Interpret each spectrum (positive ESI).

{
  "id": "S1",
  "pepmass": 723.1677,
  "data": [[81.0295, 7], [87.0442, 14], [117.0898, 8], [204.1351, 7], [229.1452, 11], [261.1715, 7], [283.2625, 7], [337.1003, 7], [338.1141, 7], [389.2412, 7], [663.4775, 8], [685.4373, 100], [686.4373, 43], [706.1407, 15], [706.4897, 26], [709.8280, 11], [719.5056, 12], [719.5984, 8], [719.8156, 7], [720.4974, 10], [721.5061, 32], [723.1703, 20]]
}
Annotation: Precursor loses NH3 to 706.1407. By mass alone: 87.0442 C4H7O2+. Elutes at 640 s.

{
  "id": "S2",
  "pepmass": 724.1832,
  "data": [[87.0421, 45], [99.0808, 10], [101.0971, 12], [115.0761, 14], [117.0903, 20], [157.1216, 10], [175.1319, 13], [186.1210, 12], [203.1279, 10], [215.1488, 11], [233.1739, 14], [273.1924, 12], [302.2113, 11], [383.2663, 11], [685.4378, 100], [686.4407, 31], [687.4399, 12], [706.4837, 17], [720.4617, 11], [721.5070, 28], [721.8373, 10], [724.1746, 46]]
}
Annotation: By mass alone: 115.0761 C6H11O2+, 99.0808 C6H11O+. Elutes at 646 s.

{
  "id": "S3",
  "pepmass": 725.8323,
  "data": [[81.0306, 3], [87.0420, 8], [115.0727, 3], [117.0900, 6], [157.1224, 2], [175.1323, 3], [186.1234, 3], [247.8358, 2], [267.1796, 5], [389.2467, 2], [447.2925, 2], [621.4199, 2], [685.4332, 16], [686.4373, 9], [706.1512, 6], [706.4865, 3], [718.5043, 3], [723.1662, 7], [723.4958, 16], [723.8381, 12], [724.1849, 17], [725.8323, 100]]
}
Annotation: By mass alone: 157.1224 C9H17O2+. Elutes at 647 s.

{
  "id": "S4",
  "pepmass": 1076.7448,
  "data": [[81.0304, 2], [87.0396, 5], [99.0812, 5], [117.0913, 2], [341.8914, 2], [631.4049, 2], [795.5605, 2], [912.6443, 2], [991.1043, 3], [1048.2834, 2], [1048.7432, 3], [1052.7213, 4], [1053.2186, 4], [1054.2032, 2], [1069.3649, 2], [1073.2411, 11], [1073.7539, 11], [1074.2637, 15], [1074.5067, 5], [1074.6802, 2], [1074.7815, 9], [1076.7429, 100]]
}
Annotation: By mass alone: 117.0913 C6H13O2+, 99.0812 C6H11O+. Elutes at 647 s.

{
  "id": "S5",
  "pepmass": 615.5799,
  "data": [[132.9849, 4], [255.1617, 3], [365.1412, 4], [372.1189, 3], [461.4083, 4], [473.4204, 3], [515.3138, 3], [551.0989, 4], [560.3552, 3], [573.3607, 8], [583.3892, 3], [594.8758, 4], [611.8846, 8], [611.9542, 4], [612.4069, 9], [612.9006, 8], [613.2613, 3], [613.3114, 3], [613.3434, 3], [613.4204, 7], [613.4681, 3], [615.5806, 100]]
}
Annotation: Ion formula probably C38H76N2NaO2+. Another ion of the same compound would help confirm this. Elutes at 648 s.

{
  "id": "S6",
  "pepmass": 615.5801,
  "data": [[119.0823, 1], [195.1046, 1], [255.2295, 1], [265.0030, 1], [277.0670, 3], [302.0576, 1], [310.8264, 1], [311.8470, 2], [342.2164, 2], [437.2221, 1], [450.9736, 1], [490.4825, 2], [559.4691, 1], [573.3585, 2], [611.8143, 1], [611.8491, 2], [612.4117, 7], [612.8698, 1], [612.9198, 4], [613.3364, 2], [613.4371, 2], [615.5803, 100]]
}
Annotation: Ion formula probably C38H76N2NaO2+. Another ion of the same compound would help confirm this. Elutes at 650 s.

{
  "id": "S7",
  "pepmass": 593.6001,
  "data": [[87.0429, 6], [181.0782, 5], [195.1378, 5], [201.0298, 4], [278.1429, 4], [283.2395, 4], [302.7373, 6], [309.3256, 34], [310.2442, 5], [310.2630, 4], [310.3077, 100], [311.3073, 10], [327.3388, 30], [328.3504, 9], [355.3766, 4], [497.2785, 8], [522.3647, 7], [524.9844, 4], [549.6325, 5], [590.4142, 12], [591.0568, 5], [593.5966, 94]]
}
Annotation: Ion formula probably C38H77N2O2+. A better scan would help confirm this. Elutes at 652 s.

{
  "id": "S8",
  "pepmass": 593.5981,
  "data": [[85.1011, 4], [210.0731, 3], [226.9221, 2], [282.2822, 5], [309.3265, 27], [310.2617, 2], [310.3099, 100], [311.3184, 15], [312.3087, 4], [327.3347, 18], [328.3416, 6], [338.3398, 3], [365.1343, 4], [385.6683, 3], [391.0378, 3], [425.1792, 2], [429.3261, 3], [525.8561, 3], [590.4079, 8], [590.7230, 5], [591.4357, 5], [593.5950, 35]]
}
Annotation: Likely CCCCCCCCCCCCCCCCCC(=O)NCCNC(=O)CCCCCCCCCCCCCCCCC or a close isomer (C38H76N2O2, [M+H]+). Class: Fatty Acyls. Confidence 0.72. Elutes at 653 s.
Assigned peaks: 309.3265: C20H41N2+; 310.3099: C20H40NO+; 327.3347: C20H43N2O+; 593.5950: C38H77N2O2+ (precursor)
Ranked candidates for C38H76N2O2 [M+H]+: CCCCCCCCCCCCCCCCCC(=O)NCCNC(=O)CCCCCCCCCCCCCCCCC: 72%; other: 28%

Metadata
Organism or sample type: Homo sapiens
Acquired on: maXis
Study design: Stool samples from people who do or do not consume fermented foods were analysed by untargeted LC-MS/MS to find metabolites linked to fermented food consumption. Samples come from a 4-week longitudinal cohort.
Sample metadata: material: feces
Data set: Danone fermentation study
MassIVE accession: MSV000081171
